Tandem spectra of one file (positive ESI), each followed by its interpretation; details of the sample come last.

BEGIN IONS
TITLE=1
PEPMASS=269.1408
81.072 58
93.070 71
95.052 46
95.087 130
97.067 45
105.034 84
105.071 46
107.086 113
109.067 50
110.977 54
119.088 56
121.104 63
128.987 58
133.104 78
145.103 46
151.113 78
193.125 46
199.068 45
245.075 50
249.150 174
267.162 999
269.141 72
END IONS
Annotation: Neutral losses: C6H10O5 to 107.086. By mass alone: 107.086 C8H11+, 95.087 C7H11+, 81.072 C6H9+. No confident formula. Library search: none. Retention time: 319 s.

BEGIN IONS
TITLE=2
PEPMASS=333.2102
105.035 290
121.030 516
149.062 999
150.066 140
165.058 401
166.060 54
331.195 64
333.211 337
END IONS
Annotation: Formula candidates: C17H33O4S+ (82% of fragment height). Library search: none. Retention time: 309 s.

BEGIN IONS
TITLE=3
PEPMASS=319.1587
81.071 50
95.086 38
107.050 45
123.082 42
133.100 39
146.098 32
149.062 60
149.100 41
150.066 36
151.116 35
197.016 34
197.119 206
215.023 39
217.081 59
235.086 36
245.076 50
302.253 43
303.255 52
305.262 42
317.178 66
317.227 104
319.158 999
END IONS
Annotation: By mass alone: 123.082 C8H11O+, 81.071 C6H9+. No confident formula. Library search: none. Retention time: 304 s.

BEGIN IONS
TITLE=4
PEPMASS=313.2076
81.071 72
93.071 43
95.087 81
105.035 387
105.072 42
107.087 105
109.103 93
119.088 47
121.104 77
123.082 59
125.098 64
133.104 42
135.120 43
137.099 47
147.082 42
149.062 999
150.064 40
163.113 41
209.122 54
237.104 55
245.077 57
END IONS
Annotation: By mass alone: 125.098 C8H13O+, 107.087 C8H11+, 95.087 C7H11+, 81.071 C6H9+. No confident formula. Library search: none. Retention time: 314 s.

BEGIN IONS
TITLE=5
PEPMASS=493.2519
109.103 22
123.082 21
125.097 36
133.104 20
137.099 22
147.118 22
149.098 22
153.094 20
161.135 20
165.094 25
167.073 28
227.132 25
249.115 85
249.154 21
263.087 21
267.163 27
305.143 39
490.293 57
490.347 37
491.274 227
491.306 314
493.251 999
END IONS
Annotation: By mass alone: 109.103 C8H13+. No confident formula. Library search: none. Retention time: 314 s.

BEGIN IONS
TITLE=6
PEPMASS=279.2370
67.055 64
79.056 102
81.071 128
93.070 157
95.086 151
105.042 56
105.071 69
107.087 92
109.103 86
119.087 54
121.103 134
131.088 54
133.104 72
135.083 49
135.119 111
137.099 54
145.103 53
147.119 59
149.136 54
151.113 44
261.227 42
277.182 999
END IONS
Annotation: By mass alone: 79.056 C6H7+, 67.055 C5H7+. No confident formula. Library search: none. Retention time: 326 s.

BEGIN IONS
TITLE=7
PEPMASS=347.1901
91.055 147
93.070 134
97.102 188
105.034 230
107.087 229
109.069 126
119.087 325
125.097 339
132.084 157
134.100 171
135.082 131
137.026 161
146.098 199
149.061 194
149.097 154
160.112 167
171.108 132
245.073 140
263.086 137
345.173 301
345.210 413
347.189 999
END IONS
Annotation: Ion formula probably C20H27O5+. A better scan would help confirm this. Retention time: 316 s.

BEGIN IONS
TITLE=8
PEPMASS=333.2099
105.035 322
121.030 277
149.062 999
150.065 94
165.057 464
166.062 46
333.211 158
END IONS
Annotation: Formula candidates: C17H33O4S+ (80% of fragment height). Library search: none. Retention time: 311 s.

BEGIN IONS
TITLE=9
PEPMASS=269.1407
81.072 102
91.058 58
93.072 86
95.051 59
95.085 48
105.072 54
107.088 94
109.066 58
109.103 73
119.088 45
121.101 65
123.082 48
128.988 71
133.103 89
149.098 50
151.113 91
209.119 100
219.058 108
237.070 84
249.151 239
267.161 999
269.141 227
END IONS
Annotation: Ion formula probably C14H21O5+. A better scan would help confirm this. Some main peaks are unassigned, so the spectrum may be mixed. Retention time: 325 s.

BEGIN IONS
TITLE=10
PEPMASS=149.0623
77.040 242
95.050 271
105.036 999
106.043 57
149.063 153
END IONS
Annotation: Formula candidates: C6H13O2S+ (85% of fragment height). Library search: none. Retention time: 306 s.

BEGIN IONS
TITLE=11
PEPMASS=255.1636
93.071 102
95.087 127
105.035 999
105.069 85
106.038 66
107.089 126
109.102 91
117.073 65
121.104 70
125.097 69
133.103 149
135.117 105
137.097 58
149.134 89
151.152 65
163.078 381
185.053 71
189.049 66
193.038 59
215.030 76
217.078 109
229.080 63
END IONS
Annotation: By mass alone: 149.134 C11H17+, 95.087 C7H11+, 93.071 C7H9+. No confident formula. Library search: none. Retention time: 303 s.

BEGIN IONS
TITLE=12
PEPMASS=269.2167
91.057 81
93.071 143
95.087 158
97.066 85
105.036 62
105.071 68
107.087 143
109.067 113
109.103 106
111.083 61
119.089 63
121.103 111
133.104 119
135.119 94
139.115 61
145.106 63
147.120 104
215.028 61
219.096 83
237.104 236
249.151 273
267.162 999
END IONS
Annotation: No confident formula. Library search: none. Retention time: 306 s.

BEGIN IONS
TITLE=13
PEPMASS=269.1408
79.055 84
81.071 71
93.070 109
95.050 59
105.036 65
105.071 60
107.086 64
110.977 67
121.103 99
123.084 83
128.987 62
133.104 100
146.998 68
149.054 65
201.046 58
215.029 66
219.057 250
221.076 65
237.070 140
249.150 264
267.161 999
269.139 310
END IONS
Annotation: Ion formula probably C14H21O5+. A better scan would help confirm this. Some main peaks are unassigned, so the spectrum may be mixed. Retention time: 322 s.

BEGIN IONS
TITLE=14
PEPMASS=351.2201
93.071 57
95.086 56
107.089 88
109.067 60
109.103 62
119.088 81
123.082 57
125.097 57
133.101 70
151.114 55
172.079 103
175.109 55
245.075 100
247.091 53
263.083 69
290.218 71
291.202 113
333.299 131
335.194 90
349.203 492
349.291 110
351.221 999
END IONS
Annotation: Ion formula probably C20H31O5+. A better scan would help confirm this. Retention time: 326 s.

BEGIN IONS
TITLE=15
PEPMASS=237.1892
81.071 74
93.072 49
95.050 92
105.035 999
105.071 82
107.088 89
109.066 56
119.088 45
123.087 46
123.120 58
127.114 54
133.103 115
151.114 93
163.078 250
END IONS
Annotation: By mass alone: 151.114 C10H15O+. No confident formula. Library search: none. Retention time: 319 s.

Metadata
Source: Homo sapiens
Mass spectrometer: impact
Study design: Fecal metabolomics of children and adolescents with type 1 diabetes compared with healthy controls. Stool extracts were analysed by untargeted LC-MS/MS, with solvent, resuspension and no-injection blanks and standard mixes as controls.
Run details: extract: methanol-water (1:1); material: feces; clinical group: healthy; method: C18 reverse phase, positive ESI, Bruker Maxis Impact
Title: SEED Grants - - Fecal
